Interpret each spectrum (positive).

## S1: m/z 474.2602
100.0749 13
123.0437 111 C7H7O2+
165.0540 121 C9H9O3+
221.1276 15
222.1125 999 C12H16NO3+
223.1145 133
236.1279 97 C13H18NO3+
237.1299 10
293.1858 53 C16H25N2O3+
310.2122 38
456.2481 20
457.2319 37
458.2325 15
474.2594 454 C25H36N3O6+ (precursor)
Result: [M+H]+ of C25H35N3O6, probably Di-dihydrocaffeoyl spermidine, O=C(CCc1ccc(O)c(O)c1)NCCCCNCCCNC(=O)CCc1ccc(O)c(O)c1. Likely class: Phenols. It comes off at 3.1 min.
Structure candidates for C25H35N3O6 [M+H]+, most likely first: Di-dihydrocaffeoyl spermidine, O=C(CCc1ccc(O)c(O)c1)NCCCCNCCCNC(=O)CCc1ccc(O)c(O)c1, p=0.81 | NCCCCN(CCCNC(=O)CCc1ccc(O)c(O)c1)C(=O)CCc1ccc(O)c(O)c1, p=0.06 | NCCCNCCCCN(C(=O)CCc1ccc(O)c(O)c1)C(=O)CCc1ccc(O)c(O)c1, p=0.03 | NCCCN(CCCCNC(=O)CCc1ccc(O)c(O)c1)C(=O)CCc1ccc(O)c(O)c1, p=0.03 | other, p=0.07

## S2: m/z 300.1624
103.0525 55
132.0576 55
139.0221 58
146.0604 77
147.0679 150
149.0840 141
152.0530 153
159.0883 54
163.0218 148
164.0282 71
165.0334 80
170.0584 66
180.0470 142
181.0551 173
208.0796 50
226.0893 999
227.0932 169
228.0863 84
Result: Formula candidates: C15H26NO3S+, score 0.25. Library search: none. It comes off at 3.1 min.

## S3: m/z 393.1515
120.0814 100
136.0735 72
166.0307 53
185.1645 60
193.0418 66
204.0867 68
216.0871 999
217.0923 141
219.0579 62
230.1041 164
240.0873 535 C12H10N5O+
241.0901 88
246.0957 77 C10H16NO6+
268.0851 109
272.1121 71
300.1078 737 C14H14N5O3+ (C2H7NO3 lost)
301.1109 97
393.1474 80 C16H21N6O6+ (precursor)
Result: [M+H]+ of C16H20N6O6; best candidate, uncertain: COC(=O)NC(C(=O)OC)C(O)Cc1c(C)nc2n(C)c3nc[nH]c3c(=O)n12. Likely class: Carboxylic acids and derivatives. It comes off at 3.2 min.
Structure candidates for C16H20N6O6 [M+H]+, most likely first: COC(=O)NC(C(=O)OC)C(O)Cc1c(C)nc2n(C)c3nc[nH]c3c(=O)n12, p=0.63 | COC(=O)NC(CC(O)c1c(C)nc2n(C)c3nc[nH]c3c(=O)n12)C(=O)OC (in silico), p=0.03 | other, p=0.34

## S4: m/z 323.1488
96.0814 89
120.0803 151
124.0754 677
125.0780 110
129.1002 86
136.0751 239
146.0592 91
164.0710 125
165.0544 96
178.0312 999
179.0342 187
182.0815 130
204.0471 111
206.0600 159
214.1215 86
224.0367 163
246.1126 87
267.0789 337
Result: By mass alone: 124.0754 C7H10NO+, 120.0803 C8H10N+, 96.0814 C6H10N+. Formula: undetermined. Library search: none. It comes off at 3.2 min.

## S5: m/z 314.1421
107.0489 35
140.0278 33
147.0684 36
148.0752 120 C9H10NO+
149.0824 58
152.0516 31
153.0357 56 C8H9OS+
160.0742 74 C10H10NO+
177.0361 46
180.0475 56 C9H10NOS+
181.0550 553 C9H11NOS+•
182.0576 59
194.0628 334 C10H12NOS+
195.0646 32
222.0582 84
240.0682 999 C11H14NO3S+ (C4H10O lost)
241.0715 105
242.0642 37
Result: Ion C15H24NO4S+, likely [M+H]+ of C15H23NO4S; structure open. It comes off at 3.2 min.

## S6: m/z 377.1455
110.0703 77 C5H8N3+
120.0803 143 C8H10N+
130.0625 74
141.0981 78
152.0706 64 C8H10NO2+
159.0901 168 C10H11N2+
170.0567 74
172.0872 229
186.0884 76
187.0874 93
198.0636 146 C8H10N2O4+•
200.0822 85
216.0763 113 C11H10N3O2+
243.0872 999 C12H11N4O2+
244.0906 194
272.1729 94
360.1315 61
377.1439 356 C17H21N4O6+ (precursor)
Result: [M+H]+ of C17H20N4O6; best candidate, uncertain: Riboflavin, Cc1cc2nc3c(=O)[nH]c(=O)nc-3n(CC(O)C(O)C(O)CO)c2cc1C. Likely class: Pteridines and derivatives. It comes off at 3.2 min.
Structure candidates for C17H20N4O6 [M+H]+, most likely first: Riboflavin, Cc1cc2nc3c(=O)[nH]c(=O)nc-3n(CC(O)C(O)C(O)CO)c2cc1C, p=0.69 | Cc1cc2nc(-c3nnco3)c(=O)n(CC(O)C(O)C(O)CO)c2cc1C, p=0.09 | Cc1cc2nc3[nH]c(=O)n(CC(O)C(O)C(O)CO)c(=O)c3nc2cc1C, p=0.05 | Cc1cccc2c1nc1c(=O)n(C)c(=O)nc-1n2CC(O)C(O)C(O)CO, p=0.05 | other, p=0.12

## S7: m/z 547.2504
120.0823 158
130.0646 196 C9H8N+
159.0911 999 C10H11N2+
160.0954 157
170.0589 592 C11H8NO+
183.1134 196
187.0868 168 C11H11N2O+
187.1079 194 C8H15N2O3+
214.0967 334 C12H12N3O+
215.1366 203
226.0798 147
229.1180 291
231.1156 137 C18H15+
240.0956 163
244.0907 260
284.1002 426
301.1266 303
327.1208 174
Result: Best ion formula, uncertain: C25H35N6O8+. This scan alone may not settle the call. It comes off at 3.3 min.

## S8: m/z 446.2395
130.0494 314 C5H8NO3+
130.0641 417 C9H8N+
136.0762 396
143.1174 246 C7H15N2O+
144.0797 258 C10H10N+
147.0768 661 C5H11N2O3+
159.0905 999 C10H11N2+
170.0600 553 C11H8NO+
187.0863 325 C11H11N2O+
200.1452 407
201.1234 697 C9H17N2O3+
219.1344 194 C9H19N2O4+
227.1558 335
251.0942 194 C16H13NO2+•
255.1499 375
260.1595 411 C11H22N3O4+
272.1734 594 C16H22N3O+
312.1617 195
Result: Best ion formula, uncertain: C22H32N5O5+. It comes off at 3.3 min.
Structure candidates for C22H31N5O5 [M+H]+, most likely first: CC(C)CC(NC(=O)C(N)Cc1c[nH]c2ccccc12)C(=O)NC(CCC(N)=O)C(=O)O, p=0.15 | CCC(C)C(NC(=O)C(N)Cc1c[nH]c2ccccc12)C(=O)NC(CCC(N)=O)C(=O)O, p=0.07 | other, p=0.78

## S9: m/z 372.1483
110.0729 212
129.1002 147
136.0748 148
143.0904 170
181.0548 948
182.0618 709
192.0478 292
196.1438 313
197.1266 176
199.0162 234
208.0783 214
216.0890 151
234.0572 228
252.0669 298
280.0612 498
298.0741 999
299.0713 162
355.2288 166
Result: Formula: undetermined. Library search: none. It comes off at 3.3 min.

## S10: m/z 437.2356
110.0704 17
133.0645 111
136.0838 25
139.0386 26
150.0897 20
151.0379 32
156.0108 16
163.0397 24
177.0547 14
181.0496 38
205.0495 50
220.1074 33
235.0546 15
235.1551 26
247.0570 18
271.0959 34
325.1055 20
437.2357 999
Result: By mass alone: 110.0704 C5H8N3+. Formula: undetermined. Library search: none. It comes off at 3.4 min.

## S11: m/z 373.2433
102.0547 162 C4H8NO2+
120.0810 238 C8H10N+
129.0653 230 C5H9N2O2+
132.0802 122 C9H10N+
132.1006 275 C6H14NO2+
141.0658 158 C6H9N2O2+
152.1053 185
159.0914 264 C10H11N2+
170.0595 145 C11H8NO+
170.1171 141 C9H16NO2+
175.1207 149
196.1436 820 C10H18N3O+
197.1280 999 C10H17N2O2+
214.1542 208 C10H20N3O2+
215.1387 659 C10H19N2O3+
216.1406 173
224.1382 256 C11H18N3O2+
233.1635 127 C14H21N2O+
Result: Ion C17H33N4O5+, likely [M+H]+ of C17H32N4O5; structure open. It comes off at 3.4 min.

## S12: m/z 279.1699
91.0229 21
92.0550 20
93.0691 28
103.0540 112 C8H7+
104.0563 32
118.0637 23
120.0807 999 C8H10N+
121.0829 113
133.0639 33
138.0566 20
149.0249 20
149.1070 38
150.0914 21
180.1068 20
201.0426 20
207.1161 20
234.1282 38
249.1501 26
Result: [M+H]+ of C15H22N2O3; a weak lead is 2-[[(2S)-2-amino-3-phenylpropanoyl]amino]hexanoic acid, CCCCC(NC(=O)C(N)Cc1ccccc1)C(=O)O or something close to it. Likely class: Carboxylic acids and derivatives. It comes off at 3.4 min.

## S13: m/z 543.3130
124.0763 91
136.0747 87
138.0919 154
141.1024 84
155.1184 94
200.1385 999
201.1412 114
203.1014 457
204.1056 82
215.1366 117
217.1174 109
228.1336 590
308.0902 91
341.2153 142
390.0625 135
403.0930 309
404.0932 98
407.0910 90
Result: By mass alone: 141.1024 C7H13N2O+. Formula: undetermined. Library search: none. It comes off at 3.5 min.

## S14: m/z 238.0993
103.0552 215
115.0538 166 C9H7+
130.0653 448 C9H8N+
131.0733 999 C9H9N+•
132.0792 345
139.0306 876 C8H8Cl+ (C5H9NO lost)
141.0280 287
148.0715 109
150.0247 188
166.0404 575 C9H9ClN+ (C4H8O lost)
167.0492 581 C9H10ClN+•
168.0405 176
169.0199 97
169.0457 158
170.0942 113
179.0878 100
221.1370 105
238.0987 445 C13H17ClNO+ (precursor)
Result: Composition C13H17ClNO+; not identified further. It comes off at 3.5 min.
Structure candidates for C13H18ClNO2 [M+H-H2O]+, most likely first: Radafaxine, CC1NC(C)(C)COC1(O)c1cccc(Cl)c1, p=0.30 | hydroxybupropion, CC(NC(C)(C)CO)C(=O)c1cccc(Cl)c1, p=0.21 | other, p=0.49

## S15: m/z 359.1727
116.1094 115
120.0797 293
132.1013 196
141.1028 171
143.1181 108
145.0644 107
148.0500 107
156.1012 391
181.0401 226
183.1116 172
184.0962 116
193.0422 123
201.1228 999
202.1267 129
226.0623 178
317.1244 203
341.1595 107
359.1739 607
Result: Mass differences fit C3H6 to 317.1244. By mass alone: 143.1181 C7H15N2O+, 120.0797 C8H10N+. Formula candidates: C18H23N4O4+, score 0.11. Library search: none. It comes off at 3.6 min.

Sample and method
Organisms in the study include: Homo sapiens, Rattus norvegicus
Mass spectrometer: maXis
Preparation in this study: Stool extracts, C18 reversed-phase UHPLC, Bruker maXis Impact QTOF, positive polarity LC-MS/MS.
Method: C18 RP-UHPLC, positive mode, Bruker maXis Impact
Material: stool
Project: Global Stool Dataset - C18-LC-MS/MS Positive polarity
